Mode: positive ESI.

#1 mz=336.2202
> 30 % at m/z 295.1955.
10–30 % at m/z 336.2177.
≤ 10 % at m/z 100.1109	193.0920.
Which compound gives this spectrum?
Tentative formulas, best first: C16H34NO4S+, score 0.35. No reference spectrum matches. Eluted at 2.2 min.

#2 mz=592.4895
> 30 % at m/z 100.1130 [C6H14N+]	557.4553 [C36H61O4+]	575.4630.
10–30 % at m/z 251.2029	279.2339 [C18H31O2+]	534.3822	539.4437 [C36H59O3+]	574.4617 [C36H62O5+•].
≤ 10 % at m/z 95.0827	163.1158	184.0710	277.2180 [C18H29O2+]	291.2226	294.2417 [C18H32NO2+]	311.2253	340.2560	389.3427 [C26H45O2+]	403.3534	413.3406	415.3644	443.3503	445.3556	461.3572	503.4239 [C36H55O+]	514.3431	521.4254.
Best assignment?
Tentative composition C36H66NO5+. This scan alone may not settle the call. Eluted at 2.3 min.
Ranked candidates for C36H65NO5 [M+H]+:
- 0.15 CC(C(O)C(O)C(O)C(O)C(O)CN)C1CCC2(C)C1CCC1(C)C2CCC2C3(C)CCC(C)C(C)(C)C3CCC21C
- 0.85 not listed

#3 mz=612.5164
> 30 % at m/z 559.4698 [C36H63O4+]	577.4803 [C36H65O5+]	595.4916 [C36H67O6+].
10–30 % at m/z 279.2315 [C18H31O2+]	391.3563 [C26H47O2+]	405.3706 [C27H49O2+]	435.3446	612.5176 [precursor].
≤ 10 % at m/z 375.3615	421.3680	523.4539	525.3705	541.4583	552.4294.
Best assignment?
Ion C36H70NO6+, likely [M+NH4]+ of C36H66O6; structure open. Eluted at 2.3 min.

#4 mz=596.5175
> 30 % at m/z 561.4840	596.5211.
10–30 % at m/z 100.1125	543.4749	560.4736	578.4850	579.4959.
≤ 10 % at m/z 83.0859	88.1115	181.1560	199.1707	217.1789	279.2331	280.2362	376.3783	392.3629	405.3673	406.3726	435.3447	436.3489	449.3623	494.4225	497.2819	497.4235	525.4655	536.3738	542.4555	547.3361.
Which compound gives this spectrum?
Precursor loses H2O + NH3 to 561.4840. Small ions: 100.1125 C6H14N+. No confident formula. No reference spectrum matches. Eluted at 2.5 min.

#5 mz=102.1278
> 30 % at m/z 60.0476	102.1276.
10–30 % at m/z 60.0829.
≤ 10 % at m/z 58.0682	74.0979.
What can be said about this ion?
Tentative composition C6H16N+. Eluted at 2.7 min.

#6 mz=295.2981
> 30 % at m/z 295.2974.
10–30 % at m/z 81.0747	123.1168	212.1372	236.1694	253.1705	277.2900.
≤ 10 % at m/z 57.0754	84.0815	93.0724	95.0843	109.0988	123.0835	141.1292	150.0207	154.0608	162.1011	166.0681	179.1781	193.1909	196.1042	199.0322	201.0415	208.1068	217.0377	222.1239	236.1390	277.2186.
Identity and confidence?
Small ions: 123.1168 C9H15+, 84.0815 C5H10N+. Commonly read as 84.0815 (lysine or pipecolate immonium), though other structures fit. No confident formula. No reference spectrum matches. Eluted at 2.7 min.

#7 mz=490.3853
> 30 % at m/z 100.1128 [C6H14N+]	490.3886 [precursor].
≤ 10 % at m/z 83.0850 [C6H11+]	309.2062 [C18H29O4+]	310.2082	369.2135	391.2980 [C28H39O+]	409.3389	430.2244	430.2610.
Annotation?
Tentative composition C30H52NO4+. This scan alone may not settle the call. Eluted at 2.6 min.

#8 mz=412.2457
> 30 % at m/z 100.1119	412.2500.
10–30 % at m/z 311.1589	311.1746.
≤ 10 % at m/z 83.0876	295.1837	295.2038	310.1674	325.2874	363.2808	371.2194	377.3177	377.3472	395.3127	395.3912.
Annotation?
Small ions: 100.1119 C6H14N+. Tentative formulas, best first: C18H39NO7P+, score 0.22. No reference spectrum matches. Eluted at 2.2 min.

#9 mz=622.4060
> 30 % at m/z 622.4064 [precursor].
10–30 % at m/z 184.0730 [C5H15NO4P+].
≤ 10 % at m/z 100.1128 [C6H14N+]	505.4229	506.2988	523.4346	559.4691	562.2063	562.3011	562.3224	562.3882 [C29H57NO7P+].
What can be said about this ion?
Likely the lipid PC 23:1;O (C31H60NO9P, [M+H]+). Eluted at 2.5 min.

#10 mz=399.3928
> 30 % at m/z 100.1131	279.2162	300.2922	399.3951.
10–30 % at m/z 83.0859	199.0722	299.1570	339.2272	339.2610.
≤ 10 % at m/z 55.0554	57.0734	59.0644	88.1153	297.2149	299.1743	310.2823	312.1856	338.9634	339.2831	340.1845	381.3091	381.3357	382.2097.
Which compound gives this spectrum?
Small ions: 100.1131 C6H14N+, 83.0859 C6H11+. No confident formula. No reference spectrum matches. Eluted at 2.3 min.

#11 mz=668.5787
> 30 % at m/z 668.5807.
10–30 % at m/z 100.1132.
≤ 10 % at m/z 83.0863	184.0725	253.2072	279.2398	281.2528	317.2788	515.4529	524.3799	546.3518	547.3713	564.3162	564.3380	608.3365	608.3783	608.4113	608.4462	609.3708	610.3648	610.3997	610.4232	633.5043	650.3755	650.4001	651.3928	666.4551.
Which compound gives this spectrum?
Small ions: 100.1132 C6H14N+, 83.0863 C6H11+. No confident formula. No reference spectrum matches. Eluted at 2.3 min.

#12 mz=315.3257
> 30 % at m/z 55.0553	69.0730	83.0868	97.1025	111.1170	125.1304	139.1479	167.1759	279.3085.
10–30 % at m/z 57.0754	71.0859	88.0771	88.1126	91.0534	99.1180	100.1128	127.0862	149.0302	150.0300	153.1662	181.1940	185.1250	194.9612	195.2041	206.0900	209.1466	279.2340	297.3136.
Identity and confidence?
Small ions: 111.1170 C8H15+, 100.1128 C6H14N+, 99.1180 C7H15+, 88.1126 C5H14N+, 71.0859 C5H11+, 55.0553 C4H7+. No confident formula. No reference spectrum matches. Eluted at 2.6 min.

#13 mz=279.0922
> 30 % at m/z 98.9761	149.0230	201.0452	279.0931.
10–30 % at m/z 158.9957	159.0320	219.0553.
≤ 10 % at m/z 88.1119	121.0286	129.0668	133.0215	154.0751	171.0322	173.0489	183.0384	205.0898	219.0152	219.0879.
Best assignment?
Tentative composition C18H16OP+. This spectrum alone may not be enough to confirm it. Eluted at 2.7 min.

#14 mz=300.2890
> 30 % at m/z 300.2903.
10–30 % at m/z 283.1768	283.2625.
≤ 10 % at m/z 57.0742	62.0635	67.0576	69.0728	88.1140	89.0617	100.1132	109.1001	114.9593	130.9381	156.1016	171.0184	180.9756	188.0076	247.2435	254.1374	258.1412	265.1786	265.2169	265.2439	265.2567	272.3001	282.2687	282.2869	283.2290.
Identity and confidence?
Composition C18H38NO2+; not identified further. Eluted at 2.3 min.

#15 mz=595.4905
> 30 % at m/z 559.4711 [C36H63O4+]	577.4807 [C36H65O5+]	595.4960 [precursor].
10–30 % at m/z 279.2315 [C18H31O2+]	391.3536	435.3517	560.4731.
≤ 10 % at m/z 100.1123	121.1014	139.1118	277.2183	280.2351	295.2198	375.3655	403.3522	405.3740 [C27H49O2+]	417.3282	421.3579	445.3680	447.3748	463.3854	496.3464	523.4468	535.1843	535.3071	541.4624 [C36H61O3+]	542.4817	578.4881.
What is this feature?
Tentative composition C36H67O6+. This scan alone may not settle the call. Eluted at 2.3 min.

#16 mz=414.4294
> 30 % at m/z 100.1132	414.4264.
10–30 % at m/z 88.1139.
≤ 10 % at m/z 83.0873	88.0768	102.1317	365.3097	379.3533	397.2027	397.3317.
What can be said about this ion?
Small ions: 100.1132 C6H14N+. Tentative formulas, best first: C26H56NO2+, score 0.16. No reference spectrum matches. Eluted at 2.6 min.

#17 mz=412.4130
> 30 % at m/z 100.1131 [C6H14N+].
≤ 10 % at m/z 59.0625	83.0881	325.2848	377.3400.
Identity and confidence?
Tentative composition C26H54NO2+. This spectrum alone may not be enough to confirm it. Eluted at 2.6 min.
Ranked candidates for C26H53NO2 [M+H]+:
- 0.07 N-(1-hydroxyhexan-2-yl)icosanamide, CCCCCCCCCCCCCCCCCCCC(=O)NC(CO)CCCC
- 0.03 2-aminoethyl tetracosanoate, CCCCCCCCCCCCCCCCCCCCCCCC(=O)OCCN
- 0.03 CCCCCCCCCCCCCCCCCCCC(=O)NCCCCCCO (in silico)
- 0.87 not listed

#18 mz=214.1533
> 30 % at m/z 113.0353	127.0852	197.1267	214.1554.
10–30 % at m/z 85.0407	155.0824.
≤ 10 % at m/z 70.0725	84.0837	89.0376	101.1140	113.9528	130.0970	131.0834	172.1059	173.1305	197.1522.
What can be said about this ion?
Tentative composition C10H20N3O2+. This scan alone may not settle the call. Eluted at 2.7 min.

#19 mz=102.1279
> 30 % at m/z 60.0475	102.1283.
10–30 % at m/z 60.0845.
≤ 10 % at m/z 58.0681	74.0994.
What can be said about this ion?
Tentative composition C6H16N+. Eluted at 2.2 min.

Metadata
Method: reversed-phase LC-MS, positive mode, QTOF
Run type: pooled QC
Title: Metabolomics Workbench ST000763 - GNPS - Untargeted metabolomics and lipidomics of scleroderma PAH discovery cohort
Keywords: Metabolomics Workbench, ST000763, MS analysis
